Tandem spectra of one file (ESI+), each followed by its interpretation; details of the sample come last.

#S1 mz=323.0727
[84.0442,999] = C4H6NO+; [130.0497,747] = C5H8NO3+; [120.0102,571] = C3H6NO2S+; [151.9830,518] = C3H6NO2S2+; [73.0109,419] = C3H5S+; [249.0533,361] = C8H13N2O5S+ loss of C3H6S; [186.0219,277] = C7H8NO3S+; [232.0264,257] = C8H10NO5S+ loss of C3H9NS; [104.9818,239]; [199.0717,237] = C8H11N2O4+; [200.0550,223]; [144.0650,207] = C6H10NO3+; [154.0492,181] = C7H8NO3+; [148.0248,177] = C5H10NS2+; [152.9897,174]; [153.0661,172] = C7H9N2O2+; [194.0302,135] = C6H12NO2S2+; [129.0654,120] = C5H9N2O2+; [74.0067,98] = C2H4NS+; [201.0638,95]; [74.0236,85] = C2H4NO2+; [203.0483,84] = C7H11N2O3S+
ID: Tentatively gamma-glutamyl-S-allylmercaptocysteine, C=CCSSCC(NC(=O)CCC(N)C(=O)O)C(=O)O (C11H18N2O5S2, [M+H]+). Likely class: Carboxylic acids and derivatives. RT 2.4 min.
Candidates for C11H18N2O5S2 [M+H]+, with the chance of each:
  gamma-glutamyl-S-allylmercaptocysteine, C=CCSSCC(NC(=O)CCC(N)C(=O)O)C(=O)O: 68%
  none of these: 32%

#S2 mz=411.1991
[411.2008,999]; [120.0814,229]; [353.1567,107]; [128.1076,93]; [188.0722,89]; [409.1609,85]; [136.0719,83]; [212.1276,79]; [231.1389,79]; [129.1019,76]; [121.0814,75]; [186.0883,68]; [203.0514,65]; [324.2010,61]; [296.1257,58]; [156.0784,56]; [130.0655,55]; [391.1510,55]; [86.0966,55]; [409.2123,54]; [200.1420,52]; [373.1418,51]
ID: Low-mass fragments fit 129.1019 C6H13N2O+, 86.0966 C5H12N+. No formula scored well. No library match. RT 2.9 min.

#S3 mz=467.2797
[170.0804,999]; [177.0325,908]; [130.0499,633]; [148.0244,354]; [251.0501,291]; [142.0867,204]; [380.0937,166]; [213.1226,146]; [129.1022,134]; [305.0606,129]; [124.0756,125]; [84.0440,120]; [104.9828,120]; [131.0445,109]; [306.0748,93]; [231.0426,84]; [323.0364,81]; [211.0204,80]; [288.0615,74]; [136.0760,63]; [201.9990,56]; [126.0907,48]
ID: Low-mass fragments fit 170.0804 C8H12NO3+, 130.0499 C5H8NO3+, 129.1022 C6H13N2O+, 124.0756 C7H10NO+, 84.0440 C4H6NO+. No formula scored well. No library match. RT 3.1 min.

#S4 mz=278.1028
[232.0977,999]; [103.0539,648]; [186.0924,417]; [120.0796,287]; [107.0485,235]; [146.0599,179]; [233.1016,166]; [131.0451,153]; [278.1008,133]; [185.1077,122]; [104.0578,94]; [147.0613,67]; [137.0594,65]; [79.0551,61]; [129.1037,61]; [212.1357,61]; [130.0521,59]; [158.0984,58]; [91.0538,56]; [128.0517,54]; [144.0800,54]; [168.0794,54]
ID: Mass differences fit CH2O2 to 232.0977, C5H8O4 to 146.0599. Low-mass fragments fit 144.0800 C10H10N+, 103.0539 C8H7+, 91.0538 C7H7+. No formula scored well. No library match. RT 1.5 min.

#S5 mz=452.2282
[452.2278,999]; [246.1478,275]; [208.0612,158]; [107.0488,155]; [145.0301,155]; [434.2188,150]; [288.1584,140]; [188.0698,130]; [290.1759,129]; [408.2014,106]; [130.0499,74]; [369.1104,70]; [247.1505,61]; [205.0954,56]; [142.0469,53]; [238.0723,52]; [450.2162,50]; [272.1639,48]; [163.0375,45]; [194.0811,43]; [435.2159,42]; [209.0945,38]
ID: Mass differences fit C6H10O5 to 290.1759, C6H12O6 to 272.1639. Low-mass fragments fit 130.0499 C5H8NO3+, 107.0488 C7H7O+. No formula scored well. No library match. RT 1.0 min.

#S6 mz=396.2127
[182.0815,999] = C9H12NO3+; [86.0964,661] = C5H12N+; [187.1443,653] = C9H19N2O2+; [283.1299,649] = C16H17N3O2+•; [136.0754,535] = C8H10NO+; [142.1224,458] = C8H16NO+; [165.0533,451]; [152.1077,393]; [215.1368,262]; [237.1233,209] = C12H17N2O3+; [265.1167,142] = C13H17N2O4+; [183.0839,129]; [74.0596,121] = C3H8NO+; [125.1063,109] = C7H13N2+; [129.1022,104] = C6H13N2O+; [169.1334,96] = C9H17N2O+; [284.1321,92]; [123.0437,84] = C7H7O2+; [219.1112,80]; [166.0582,75]; [143.1262,68]; [120.0832,65]
ID: Tentatively Ile-Thr-Tyr, CCC(C)C(N)C(=O)NC(C(=O)NC(Cc1ccc(O)cc1)C(=O)O)C(C)O or a related isomer (C19H29N3O6, [M+H]+). Likely class: Polypeptides. RT 3.0 min.
Candidates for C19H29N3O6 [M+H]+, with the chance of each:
  Ile-Thr-Tyr, CCC(C)C(N)C(=O)NC(C(=O)NC(Cc1ccc(O)cc1)C(=O)O)C(C)O: 8%
  Leu-Thr-Tyr, CC(C)CC(N)C(=O)NC(C(=O)NC(Cc1ccc(O)cc1)C(=O)O)C(C)O: 6%
  none of these: 86%

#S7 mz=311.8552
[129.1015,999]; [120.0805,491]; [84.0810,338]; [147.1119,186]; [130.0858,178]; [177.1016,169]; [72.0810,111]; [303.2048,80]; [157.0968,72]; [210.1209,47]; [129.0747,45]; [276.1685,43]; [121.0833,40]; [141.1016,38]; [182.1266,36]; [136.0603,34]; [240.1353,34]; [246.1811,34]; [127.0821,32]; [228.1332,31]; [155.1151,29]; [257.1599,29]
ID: Low-mass fragments fit 84.0810 C5H10N+, 72.0810 C4H10N+. No formula scored well. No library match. RT 3.1 min.

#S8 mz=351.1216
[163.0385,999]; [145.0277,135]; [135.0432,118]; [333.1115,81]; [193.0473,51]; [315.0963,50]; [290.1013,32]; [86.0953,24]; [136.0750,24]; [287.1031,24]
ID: Tentative formulas, best first: C15H20N4O4P+ 0.22; C16H20ClN4O3+ 0.18. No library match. RT 2.2 min.

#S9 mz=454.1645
[120.0806,999] = C8H10N+; [249.1228,108] = C13H17N2O3+; [284.0818,107] = C12H16N2O4S+•; [277.1173,96] = C14H17N2O4+; [121.0840,95]; [235.1071,72] = C12H15N2O3+; [351.1443,49] = C18H23O7+; [161.0827,46]; [413.1266,46]; [186.0920,43]; [130.0506,42]; [222.1004,41]; [364.1495,30]; [231.1121,30]; [232.0961,25]
ID: C20H28N3O7S+; most likely C20H27N3O7S as [M+H]+. No structure assigned. Likely class: Carboxylic acids and derivatives. RT 3.0 min.
Candidates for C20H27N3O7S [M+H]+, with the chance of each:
  C=CC[S+]([O-])CC(NC(=O)C(Cc1ccccc1)NC(=O)CCC(N)C(=O)O)C(=O)O (in silico): 16%
  none of these: 84%

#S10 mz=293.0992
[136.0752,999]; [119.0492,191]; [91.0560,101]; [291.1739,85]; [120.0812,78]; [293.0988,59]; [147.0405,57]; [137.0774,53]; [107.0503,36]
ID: Low-mass fragments fit 136.0752 C8H10NO+. No formula scored well. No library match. RT 2.0 min.

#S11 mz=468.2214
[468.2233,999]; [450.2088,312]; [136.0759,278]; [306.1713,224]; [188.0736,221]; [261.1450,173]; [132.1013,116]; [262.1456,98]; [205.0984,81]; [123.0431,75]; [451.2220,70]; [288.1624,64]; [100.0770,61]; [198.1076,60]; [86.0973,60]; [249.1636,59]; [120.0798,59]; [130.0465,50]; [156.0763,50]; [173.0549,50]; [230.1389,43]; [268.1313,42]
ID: Mass differences fit H2O to 450.2088. Low-mass fragments fit 173.0549 C6H9N2O4+, 156.0763 C6H10N3O2+, 136.0759 C8H10NO+, 132.1013 C6H14NO2+. No formula scored well. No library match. RT 1.0 min.

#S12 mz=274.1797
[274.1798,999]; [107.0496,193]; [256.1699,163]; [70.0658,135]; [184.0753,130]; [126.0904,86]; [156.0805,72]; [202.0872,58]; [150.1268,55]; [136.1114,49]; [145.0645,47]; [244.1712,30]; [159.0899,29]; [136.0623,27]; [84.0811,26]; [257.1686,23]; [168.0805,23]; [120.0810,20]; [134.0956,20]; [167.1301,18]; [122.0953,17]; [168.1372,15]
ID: Low-mass fragments fit 156.0805 C11H10N+, 150.1268 C10H16N+, 136.1114 C9H14N+, 134.0956 C9H12N+, 120.0810 C8H10N+, 84.0811 C5H10N+. No formula scored well. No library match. RT 3.0 min.

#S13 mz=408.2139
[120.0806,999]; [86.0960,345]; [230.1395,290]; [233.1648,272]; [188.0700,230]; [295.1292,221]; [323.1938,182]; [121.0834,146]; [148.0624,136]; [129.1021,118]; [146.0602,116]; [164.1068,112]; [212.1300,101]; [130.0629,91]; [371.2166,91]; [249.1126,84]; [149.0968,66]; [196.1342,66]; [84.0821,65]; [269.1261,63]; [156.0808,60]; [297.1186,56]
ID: Low-mass fragments fit 164.1068 C10H14NO+, 156.0808 C11H10N+, 129.1021 C6H13N2O+, 120.0806 C8H10N+, 86.0960 C5H12N+. No formula scored well. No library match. RT 2.9 min.

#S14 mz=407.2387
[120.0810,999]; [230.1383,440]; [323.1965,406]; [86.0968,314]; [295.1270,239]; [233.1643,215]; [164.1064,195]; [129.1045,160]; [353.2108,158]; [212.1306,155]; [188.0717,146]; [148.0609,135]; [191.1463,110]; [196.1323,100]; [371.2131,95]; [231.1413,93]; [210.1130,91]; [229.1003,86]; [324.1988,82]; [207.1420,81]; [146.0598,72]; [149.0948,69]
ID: Low-mass fragments fit 164.1064 C10H14NO+, 120.0810 C8H10N+. No formula scored well. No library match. RT 2.9 min.

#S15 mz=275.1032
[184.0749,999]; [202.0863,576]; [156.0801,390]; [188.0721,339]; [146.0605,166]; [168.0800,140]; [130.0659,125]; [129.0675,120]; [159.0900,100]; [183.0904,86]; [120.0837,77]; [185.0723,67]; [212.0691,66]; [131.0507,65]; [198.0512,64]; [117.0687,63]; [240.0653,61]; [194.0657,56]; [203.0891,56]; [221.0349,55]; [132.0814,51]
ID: Mass differences fit C5H7NO3 to 146.0605. Low-mass fragments fit 156.0801 C11H10N+. Tentative formulas, best first: C14H15N2O4+ 0.24. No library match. RT 1.6 min.

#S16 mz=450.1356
[116.0531,999] = C5H10NS+; [127.0210,588] = C6H7OS+; [99.0254,380] = C5H7S+; [231.0799,309]; [273.0923,295]; [280.0543,258]; [130.0494,207] = C5H8NO3+; [214.0530,175] = C9H12NO3S+; [409.0991,172]; [263.0261,144]; [144.0474,95] = C6H10NOS+; [360.1250,92]; [173.0938,92]; [218.1421,81]; [347.1117,75]; [268.0905,74]; [118.0475,68]; [182.0630,68] = C9H12NOS+; [170.0782,67]; [190.0164,67] = C6H8NO4S+; [117.0538,63]; [84.0434,60] = C4H6NO+
ID: Tentatively CC=CSCC(NC(=O)CCC(N)C(=O)O)C(=O)NC(CS(=O)C=CC)C(=O)O or a related isomer (C17H27N3O7S2, [M+H]+). Likely class: Carboxylic acids and derivatives. RT 2.7 min.

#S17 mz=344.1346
[147.0433,999] = C9H7O2+; [165.0550,171] = C9H9O3+; [119.0494,123] = C8H7O+; [148.0457,116]; [85.0285,59] = C4H5O2+; [86.0956,33]; [91.0563,28]; [163.0398,26]; [123.0448,26]; [116.0712,25]; [127.0397,23]; [117.0328,22]; [145.0464,21]
ID: Tentatively Coumaroyl Hexoside, O=C(C=Cc1ccc(O)cc1)OC1OC(CO)C(O)C(O)C1O or a related isomer (C15H18O8, [M+NH4]+). Likely class: Cinnamic acids and derivatives. RT 1.8 min.
Candidates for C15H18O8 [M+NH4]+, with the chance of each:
  Coumaroyl Hexoside, O=C(C=Cc1ccc(O)cc1)OC1OC(CO)C(O)C(O)C1O: 56%
  O=C(C=Cc1ccccc1O)OC1OC(CO)C(O)C(O)C1O: 5%
  O=C(C=Cc1ccc(O)cc1)OCC1OC(O)C(O)C(O)C1O: 4%
  O=C(O)C=Cc1ccc(OC2OC(CO)C(O)C(O)C2O)cc1: 4%
  none of these: 31%

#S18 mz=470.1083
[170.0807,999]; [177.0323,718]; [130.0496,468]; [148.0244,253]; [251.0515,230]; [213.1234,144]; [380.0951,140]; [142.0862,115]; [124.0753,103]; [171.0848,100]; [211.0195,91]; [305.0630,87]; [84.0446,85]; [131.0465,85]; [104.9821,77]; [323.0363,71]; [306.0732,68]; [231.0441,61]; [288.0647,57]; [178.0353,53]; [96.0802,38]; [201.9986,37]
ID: Low-mass fragments fit 170.0807 C8H12NO3+, 142.0862 C7H12NO2+, 130.0496 C5H8NO3+, 124.0753 C7H10NO+, 84.0446 C4H6NO+. No formula scored well. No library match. RT 3.0 min.

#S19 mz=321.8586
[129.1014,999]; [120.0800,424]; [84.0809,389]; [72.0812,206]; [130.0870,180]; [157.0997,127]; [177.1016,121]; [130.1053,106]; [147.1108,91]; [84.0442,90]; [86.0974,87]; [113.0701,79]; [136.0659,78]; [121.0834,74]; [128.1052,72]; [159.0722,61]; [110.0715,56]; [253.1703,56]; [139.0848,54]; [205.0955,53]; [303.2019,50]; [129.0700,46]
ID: Low-mass fragments fit 120.0800 C8H10N+, 113.0701 C5H9N2O+, 84.0809 C5H10N+, 84.0442 C4H6NO+, 72.0812 C4H10N+. No formula scored well. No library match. RT 3.1 min.

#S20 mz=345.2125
[147.0436,999] = C9H7O2+; [200.1387,612] = C9H18N3O2+; [155.1179,502] = C8H15N2O+; [141.1016,293] = C7H13N2O+; [301.1257,244]; [86.0972,191] = C5H12N+; [183.1133,180] = C9H15N2O2+; [148.0487,153]; [165.0541,124] = C9H9O3+; [201.1403,98]; [118.0862,86] = C5H12NO2+; [119.0484,70] = C8H7O+; [166.0866,56] = C9H12NO2+; [241.1547,50] = C12H21N2O3+; [302.1278,47]; [185.0795,44]; [142.1059,41]; [149.0531,39]; [156.1133,39]; [166.0614,39]; [109.0632,38]; [127.0755,33]
ID: Ion formula probably C15H29N4O5+. The call may need more than this one scan. RT 2.0 min.

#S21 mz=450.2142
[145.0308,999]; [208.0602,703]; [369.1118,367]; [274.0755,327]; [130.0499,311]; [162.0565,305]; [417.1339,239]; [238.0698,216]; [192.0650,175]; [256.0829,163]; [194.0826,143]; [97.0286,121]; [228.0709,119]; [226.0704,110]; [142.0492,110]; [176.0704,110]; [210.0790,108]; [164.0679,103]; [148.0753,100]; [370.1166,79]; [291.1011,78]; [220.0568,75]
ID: Low-mass fragments fit 142.0492 C6H8NO3+, 130.0499 C5H8NO3+, 97.0286 C5H5O2+. No formula scored well. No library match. RT 1.2 min.

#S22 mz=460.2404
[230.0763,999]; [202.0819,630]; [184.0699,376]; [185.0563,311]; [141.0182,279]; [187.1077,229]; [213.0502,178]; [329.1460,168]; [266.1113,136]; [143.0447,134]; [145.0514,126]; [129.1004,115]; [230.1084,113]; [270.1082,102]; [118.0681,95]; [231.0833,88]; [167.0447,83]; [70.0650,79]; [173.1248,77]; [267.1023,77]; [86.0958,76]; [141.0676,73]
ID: Low-mass fragments fit 143.0447 C5H7N2O3+, 141.0182 C6H5O4+, 86.0958 C5H12N+, 70.0650 C4H8N+. No formula scored well. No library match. RT 2.9 min.

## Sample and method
Source given for the study: food metagenome
MS platform: maXis
Study design: Untargeted metabolomics of diverse complex food samples, including condiments, sauces, spices and sweeteners, extracted with ethanol. The study is a survey of food chemistry with no designed group comparison.
Preparation in this study: Standard ethanol extraction; C18 reversed-phase UHPLC on a Bruker maXis Impact, positive-mode LC-MS/MS.
Extract: ethanol
Method: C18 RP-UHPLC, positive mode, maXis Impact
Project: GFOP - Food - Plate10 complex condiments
Keywords: Global FoodOmics, GFOP, food, complex, condiment, metabolome
